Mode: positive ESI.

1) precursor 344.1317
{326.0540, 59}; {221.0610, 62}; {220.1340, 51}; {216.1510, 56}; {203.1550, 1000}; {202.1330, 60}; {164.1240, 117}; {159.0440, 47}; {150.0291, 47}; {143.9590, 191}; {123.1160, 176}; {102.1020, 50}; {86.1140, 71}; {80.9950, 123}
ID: No annotation. RT 513 s.

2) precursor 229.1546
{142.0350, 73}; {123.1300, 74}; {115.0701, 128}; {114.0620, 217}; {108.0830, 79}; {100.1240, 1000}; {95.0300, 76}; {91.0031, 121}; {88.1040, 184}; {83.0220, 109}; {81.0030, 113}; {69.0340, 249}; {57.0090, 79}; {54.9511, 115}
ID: Tentative composition C11H21N2O3+. This scan alone may not settle the call. Estimated probability 0.79. RT 510 s.
Fragment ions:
- 69.0340: C4H5O+

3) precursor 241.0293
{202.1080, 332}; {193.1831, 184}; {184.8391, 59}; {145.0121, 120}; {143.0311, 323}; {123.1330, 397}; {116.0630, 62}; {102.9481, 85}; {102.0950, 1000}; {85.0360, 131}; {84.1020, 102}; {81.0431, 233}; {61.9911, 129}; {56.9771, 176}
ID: Tentative composition C12H10NaO2S+. Another ion of the same compound would help confirm this. Some main peaks are unassigned, so the spectrum may be mixed. RT 512 s.

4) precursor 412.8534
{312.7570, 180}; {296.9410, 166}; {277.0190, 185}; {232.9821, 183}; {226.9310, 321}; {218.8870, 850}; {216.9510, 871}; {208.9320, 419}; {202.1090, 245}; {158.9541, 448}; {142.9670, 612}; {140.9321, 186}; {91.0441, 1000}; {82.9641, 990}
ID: Likely inorganic or metal-containing ion. Estimated probability 0.65. RT 512 s.

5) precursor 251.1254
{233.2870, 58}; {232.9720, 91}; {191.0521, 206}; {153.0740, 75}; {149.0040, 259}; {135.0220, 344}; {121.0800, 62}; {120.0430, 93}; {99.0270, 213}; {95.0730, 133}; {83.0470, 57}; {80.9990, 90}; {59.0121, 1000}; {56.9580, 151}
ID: Tentative composition C12H20NaO4+. RT 512 s.

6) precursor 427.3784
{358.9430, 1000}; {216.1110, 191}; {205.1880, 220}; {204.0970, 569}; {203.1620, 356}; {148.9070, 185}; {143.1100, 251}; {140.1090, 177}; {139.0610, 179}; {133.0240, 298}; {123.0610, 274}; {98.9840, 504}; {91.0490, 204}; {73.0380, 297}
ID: The ion is C26H51O4+. This scan alone may not settle the call. Some main peaks are unassigned, so the spectrum may be mixed. RT 511 s.

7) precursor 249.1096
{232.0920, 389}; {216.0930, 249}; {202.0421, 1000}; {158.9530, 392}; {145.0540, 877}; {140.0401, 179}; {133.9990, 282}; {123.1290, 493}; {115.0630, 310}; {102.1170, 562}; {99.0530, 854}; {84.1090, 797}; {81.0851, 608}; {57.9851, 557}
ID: Tentative composition C12H18NaO4+. This scan alone may not settle the call. Some main peaks are unassigned, so the spectrum may be mixed. RT 511 s.

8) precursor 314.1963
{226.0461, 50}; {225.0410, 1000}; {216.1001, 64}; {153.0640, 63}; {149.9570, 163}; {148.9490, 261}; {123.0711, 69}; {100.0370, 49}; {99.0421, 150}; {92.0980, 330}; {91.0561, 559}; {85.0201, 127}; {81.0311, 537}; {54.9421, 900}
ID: Tentative composition C16H28NO5+. This scan alone may not settle the call. Some main peaks are unassigned, so the spectrum may be mixed. RT 511 s.

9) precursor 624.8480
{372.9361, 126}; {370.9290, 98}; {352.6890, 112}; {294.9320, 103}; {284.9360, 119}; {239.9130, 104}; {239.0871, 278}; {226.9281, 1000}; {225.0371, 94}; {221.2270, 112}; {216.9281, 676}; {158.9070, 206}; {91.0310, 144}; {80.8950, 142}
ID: Likely inorganic or metal-containing ion. Estimated probability 0.65. RT 513 s.

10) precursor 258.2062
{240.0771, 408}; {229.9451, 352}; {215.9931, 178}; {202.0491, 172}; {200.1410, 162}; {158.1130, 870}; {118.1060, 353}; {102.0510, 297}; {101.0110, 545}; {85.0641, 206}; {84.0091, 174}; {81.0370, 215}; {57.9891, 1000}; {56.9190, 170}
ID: Tentative composition C14H28NO3+. Some main peaks are unassigned, so the spectrum may be mixed. RT 511 s.

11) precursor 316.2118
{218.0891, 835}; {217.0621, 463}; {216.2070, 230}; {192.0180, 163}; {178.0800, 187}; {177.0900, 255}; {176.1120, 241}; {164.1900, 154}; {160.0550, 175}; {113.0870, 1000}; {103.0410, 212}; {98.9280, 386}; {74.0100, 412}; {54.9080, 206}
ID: The ion is C16H30NO5+. This scan alone may not settle the call. Some main peaks are unassigned, so the spectrum may be mixed. RT 510 s.

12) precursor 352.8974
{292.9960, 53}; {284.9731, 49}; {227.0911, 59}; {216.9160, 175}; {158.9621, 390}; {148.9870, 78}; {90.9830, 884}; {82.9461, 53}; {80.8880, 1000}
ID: Likely inorganic or metal-containing ion. Estimated probability 0.65. RT 513 s.

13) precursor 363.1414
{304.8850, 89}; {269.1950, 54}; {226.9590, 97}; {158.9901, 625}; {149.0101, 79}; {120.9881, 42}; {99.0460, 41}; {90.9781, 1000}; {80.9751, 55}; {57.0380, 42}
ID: Tentative composition C17H24NaO7+. Estimated probability 0.54. RT 510 s.
Fragment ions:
- 90.9781: C3NaO2+
- 158.9901: C3H4NaO6+

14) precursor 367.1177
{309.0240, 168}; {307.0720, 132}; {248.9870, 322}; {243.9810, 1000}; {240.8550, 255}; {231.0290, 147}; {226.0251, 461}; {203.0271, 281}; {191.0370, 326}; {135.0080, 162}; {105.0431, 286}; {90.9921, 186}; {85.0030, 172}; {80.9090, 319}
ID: Tentative composition C21H19O6+. Some main peaks are unassigned, so the spectrum may be mixed. RT 512 s.

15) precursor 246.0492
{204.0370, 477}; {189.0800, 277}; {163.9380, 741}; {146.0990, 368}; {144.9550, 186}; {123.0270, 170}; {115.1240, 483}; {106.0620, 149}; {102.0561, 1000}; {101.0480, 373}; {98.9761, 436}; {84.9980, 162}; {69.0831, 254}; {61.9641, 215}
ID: Mass differences fit C2H2O to 204.0370. RT 512 s.

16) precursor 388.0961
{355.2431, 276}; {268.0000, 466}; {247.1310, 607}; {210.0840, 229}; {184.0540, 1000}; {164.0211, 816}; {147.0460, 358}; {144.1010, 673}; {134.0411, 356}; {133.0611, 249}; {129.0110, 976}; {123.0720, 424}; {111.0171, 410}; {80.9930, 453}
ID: Tentative composition C18H18N3O5S+. RT 513 s.

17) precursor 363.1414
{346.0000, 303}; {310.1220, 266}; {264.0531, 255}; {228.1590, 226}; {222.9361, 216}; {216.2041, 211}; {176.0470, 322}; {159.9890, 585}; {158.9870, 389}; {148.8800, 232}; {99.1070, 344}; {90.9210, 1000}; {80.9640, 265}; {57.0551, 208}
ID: Tentative composition C17H24NaO7+. Another ion of the same compound would help confirm this. Some main peaks are unassigned, so the spectrum may be mixed. RT 512 s.

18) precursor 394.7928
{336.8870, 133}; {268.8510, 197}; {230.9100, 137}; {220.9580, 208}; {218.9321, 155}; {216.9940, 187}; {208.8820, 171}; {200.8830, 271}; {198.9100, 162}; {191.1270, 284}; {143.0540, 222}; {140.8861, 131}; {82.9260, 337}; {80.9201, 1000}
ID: Likely inorganic or metal-containing ion. Estimated probability 0.65. RT 513 s.

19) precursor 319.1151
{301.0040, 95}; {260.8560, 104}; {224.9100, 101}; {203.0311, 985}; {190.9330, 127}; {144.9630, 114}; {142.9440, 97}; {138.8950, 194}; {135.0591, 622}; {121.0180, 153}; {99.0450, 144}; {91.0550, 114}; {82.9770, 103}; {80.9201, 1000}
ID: Tentative composition C15H20NaO6+. Some main peaks are unassigned, so the spectrum may be mixed. RT 512 s.

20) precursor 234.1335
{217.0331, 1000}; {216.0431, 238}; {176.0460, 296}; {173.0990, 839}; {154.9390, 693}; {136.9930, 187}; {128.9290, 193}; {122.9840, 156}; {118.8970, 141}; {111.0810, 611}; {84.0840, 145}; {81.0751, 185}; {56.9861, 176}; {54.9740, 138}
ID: Tentative composition C10H20NO5+. Some main peaks are unassigned, so the spectrum may be mixed. RT 512 s.

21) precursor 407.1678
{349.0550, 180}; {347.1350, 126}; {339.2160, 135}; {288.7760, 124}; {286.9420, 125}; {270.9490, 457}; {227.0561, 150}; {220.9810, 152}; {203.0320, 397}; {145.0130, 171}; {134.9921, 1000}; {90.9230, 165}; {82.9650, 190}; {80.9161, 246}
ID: Tentative composition C19H28NaO8+. This scan alone may not settle the call. RT 512 s.

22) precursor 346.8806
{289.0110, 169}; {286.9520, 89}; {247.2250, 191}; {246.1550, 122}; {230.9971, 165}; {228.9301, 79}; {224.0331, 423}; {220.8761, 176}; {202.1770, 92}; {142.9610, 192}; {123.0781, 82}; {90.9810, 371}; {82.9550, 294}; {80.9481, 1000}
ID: Likely inorganic or metal-containing ion. This scan alone may not settle the call. Estimated probability 0.78. RT 512 s.

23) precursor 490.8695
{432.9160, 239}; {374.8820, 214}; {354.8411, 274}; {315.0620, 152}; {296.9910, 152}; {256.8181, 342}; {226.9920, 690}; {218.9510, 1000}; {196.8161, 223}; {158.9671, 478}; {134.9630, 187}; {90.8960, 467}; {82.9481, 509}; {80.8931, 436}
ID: Likely inorganic or metal-containing ion. Estimated probability 0.65. RT 511 s.

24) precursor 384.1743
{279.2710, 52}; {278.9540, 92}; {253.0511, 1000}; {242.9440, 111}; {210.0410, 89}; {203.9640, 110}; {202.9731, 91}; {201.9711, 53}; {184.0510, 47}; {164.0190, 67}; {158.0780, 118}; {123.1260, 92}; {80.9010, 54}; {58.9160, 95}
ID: The ion is C21H26N3O2S+. This scan alone may not settle the call. Some main peaks are unassigned, so the spectrum may be mixed. RT 513 s.

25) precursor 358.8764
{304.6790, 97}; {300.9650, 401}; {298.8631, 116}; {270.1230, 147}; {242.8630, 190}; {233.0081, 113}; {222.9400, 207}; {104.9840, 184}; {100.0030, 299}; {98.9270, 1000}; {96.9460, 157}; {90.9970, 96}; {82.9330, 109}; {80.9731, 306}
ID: Likely inorganic or metal-containing ion. Estimated probability 0.65. RT 510 s.

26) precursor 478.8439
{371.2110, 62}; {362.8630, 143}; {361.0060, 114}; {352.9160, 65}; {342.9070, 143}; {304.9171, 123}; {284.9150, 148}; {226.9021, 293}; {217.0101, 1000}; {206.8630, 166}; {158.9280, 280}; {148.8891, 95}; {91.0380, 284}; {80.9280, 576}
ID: Likely inorganic or metal-containing ion. Estimated probability 0.65. RT 512 s.

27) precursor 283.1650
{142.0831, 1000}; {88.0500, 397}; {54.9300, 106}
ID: Tentative composition C14H23N2O4+. This scan alone may not settle the call. Some main peaks are unassigned, so the spectrum may be mixed. RT 512 s.

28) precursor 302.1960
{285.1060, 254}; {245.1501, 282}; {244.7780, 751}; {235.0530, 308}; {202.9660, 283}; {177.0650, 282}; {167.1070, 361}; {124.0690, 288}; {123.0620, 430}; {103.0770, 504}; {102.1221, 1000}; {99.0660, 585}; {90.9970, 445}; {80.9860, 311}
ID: Tentative composition C15H28NO5+. Some main peaks are unassigned, so the spectrum may be mixed. RT 511 s.

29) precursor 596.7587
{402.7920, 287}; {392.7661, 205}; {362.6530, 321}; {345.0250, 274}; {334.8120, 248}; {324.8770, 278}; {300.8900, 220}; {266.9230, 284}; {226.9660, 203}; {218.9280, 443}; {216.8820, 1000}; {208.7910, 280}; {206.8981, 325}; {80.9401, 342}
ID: Likely inorganic or metal-containing ion. Estimated probability 0.65. RT 510 s.

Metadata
Sample origin: Homo sapiens
Instrument: Orbitrap Eclipse
Study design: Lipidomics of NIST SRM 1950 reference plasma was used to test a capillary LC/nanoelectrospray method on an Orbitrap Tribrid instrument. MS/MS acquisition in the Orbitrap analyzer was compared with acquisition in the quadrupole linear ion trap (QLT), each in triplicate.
Method: MS/MS in quadrupole linear ion trap
Material: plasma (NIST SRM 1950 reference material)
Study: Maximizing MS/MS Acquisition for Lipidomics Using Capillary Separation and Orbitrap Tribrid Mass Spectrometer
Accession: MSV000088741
